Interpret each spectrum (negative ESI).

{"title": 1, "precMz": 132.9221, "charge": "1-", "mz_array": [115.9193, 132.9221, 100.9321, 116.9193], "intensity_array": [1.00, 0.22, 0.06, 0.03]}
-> Reads as inorganic or metal-containing ion. This scan alone may not settle the call. Confidence 0.78. Eluted at 280 s. Energy setting: 21.5.

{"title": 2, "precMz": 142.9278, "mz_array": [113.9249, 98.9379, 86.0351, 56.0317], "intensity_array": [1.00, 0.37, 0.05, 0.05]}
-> Reads as inorganic or metal-containing ion. Confidence 0.65. Eluted at 281 s. Energy setting: 21.5.

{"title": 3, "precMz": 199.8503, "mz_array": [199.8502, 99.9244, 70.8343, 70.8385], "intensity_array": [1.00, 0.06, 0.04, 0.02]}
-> Reads as inorganic or metal-containing ion. This scan alone may not settle the call. Confidence 0.78. Eluted at 282 s. Energy setting: 21.5.

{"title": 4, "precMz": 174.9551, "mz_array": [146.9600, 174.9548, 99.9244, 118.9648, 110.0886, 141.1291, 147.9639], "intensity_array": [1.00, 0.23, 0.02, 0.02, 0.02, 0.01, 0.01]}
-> Reads as inorganic or metal-containing ion. Confidence 0.80. Eluted at 282 s. Energy setting: 21.5.

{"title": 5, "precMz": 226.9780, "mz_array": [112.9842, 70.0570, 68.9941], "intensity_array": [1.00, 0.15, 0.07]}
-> Reads as inorganic or metal-containing ion. This scan alone may not settle the call. Confidence 0.78. Eluted at 283 s. Energy setting: 21.5.

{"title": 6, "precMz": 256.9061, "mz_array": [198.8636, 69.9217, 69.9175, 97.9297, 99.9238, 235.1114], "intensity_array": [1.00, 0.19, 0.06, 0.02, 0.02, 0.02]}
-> Reads as inorganic or metal-containing ion. Confidence 0.80. Eluted at 283 s. Energy setting: 21.5.

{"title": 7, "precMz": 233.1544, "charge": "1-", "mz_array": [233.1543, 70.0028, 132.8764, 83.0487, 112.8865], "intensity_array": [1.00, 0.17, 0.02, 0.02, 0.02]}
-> Tentative composition C15H21O2-. This ion alone may not settle the call. Eluted at 284 s. Energy setting: 21.5.

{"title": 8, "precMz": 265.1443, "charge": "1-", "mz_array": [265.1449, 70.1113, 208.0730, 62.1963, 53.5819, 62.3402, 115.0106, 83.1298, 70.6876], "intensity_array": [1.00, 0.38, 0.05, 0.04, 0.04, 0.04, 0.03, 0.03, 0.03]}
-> Tentative composition C15H21O4-. This scan alone may not settle the call. Eluted at 284 s. Energy setting: 21.5.

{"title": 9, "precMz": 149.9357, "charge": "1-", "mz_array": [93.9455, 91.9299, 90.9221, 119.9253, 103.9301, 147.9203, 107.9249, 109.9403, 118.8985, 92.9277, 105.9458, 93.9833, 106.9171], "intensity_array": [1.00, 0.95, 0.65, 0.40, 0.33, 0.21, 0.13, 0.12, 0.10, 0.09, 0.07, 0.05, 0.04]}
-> Reads as inorganic or metal-containing ion. Confidence 0.80. Eluted at 288 s. Energy setting: 21.5.

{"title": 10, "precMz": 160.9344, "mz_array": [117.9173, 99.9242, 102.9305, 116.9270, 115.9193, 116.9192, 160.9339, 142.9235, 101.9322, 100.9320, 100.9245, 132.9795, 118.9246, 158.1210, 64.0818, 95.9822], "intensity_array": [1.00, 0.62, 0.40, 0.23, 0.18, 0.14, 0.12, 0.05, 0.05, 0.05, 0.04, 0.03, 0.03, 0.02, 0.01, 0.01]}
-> Reads as inorganic or metal-containing ion. Confidence 0.80. The spectrum may be mixed. Eluted at 288 s. Energy setting: 21.5.

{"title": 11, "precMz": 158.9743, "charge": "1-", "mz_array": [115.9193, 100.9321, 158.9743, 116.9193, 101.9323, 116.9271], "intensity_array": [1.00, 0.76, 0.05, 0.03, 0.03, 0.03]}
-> Reads as inorganic or metal-containing ion. Confidence 0.80. Eluted at 289 s. Energy setting: 21.5.

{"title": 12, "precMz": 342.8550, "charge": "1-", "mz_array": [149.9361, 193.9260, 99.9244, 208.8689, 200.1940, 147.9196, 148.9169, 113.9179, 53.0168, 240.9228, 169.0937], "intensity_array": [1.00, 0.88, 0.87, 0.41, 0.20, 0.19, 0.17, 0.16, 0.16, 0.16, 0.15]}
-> Reads as inorganic or metal-containing ion. Confidence 0.80. Eluted at 290 s. Energy setting: 21.5.

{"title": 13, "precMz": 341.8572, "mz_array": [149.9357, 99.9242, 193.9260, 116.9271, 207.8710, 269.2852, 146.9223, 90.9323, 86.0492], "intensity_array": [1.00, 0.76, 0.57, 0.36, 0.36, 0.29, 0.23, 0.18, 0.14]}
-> Reads as inorganic or metal-containing ion. Confidence 0.80. Eluted at 290 s. Energy setting: 21.5.

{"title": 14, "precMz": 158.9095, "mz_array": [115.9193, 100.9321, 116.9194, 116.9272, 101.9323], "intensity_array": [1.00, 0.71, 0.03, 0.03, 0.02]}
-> Reads as inorganic or metal-containing ion. Confidence 0.80. The spectrum may be mixed. Eluted at 290 s. Energy setting: 21.5.

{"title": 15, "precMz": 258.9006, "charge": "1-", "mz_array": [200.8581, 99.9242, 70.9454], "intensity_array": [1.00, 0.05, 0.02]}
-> Reads as inorganic or metal-containing ion. This scan alone may not settle the call. Confidence 0.78. Eluted at 291 s. Energy setting: 21.5.

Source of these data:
Species: Solanum lycopersicum
MS platform: Thermo Q Exactive Plus Orbitrap
Study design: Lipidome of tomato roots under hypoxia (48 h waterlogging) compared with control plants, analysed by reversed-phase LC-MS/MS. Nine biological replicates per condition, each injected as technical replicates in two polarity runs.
Treatment: hypoxia (48 h waterlogging)
Material: roots
Extract: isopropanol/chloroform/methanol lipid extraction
Strain: Moneymaker
Method: C30 reversed phase, negative mode
Title: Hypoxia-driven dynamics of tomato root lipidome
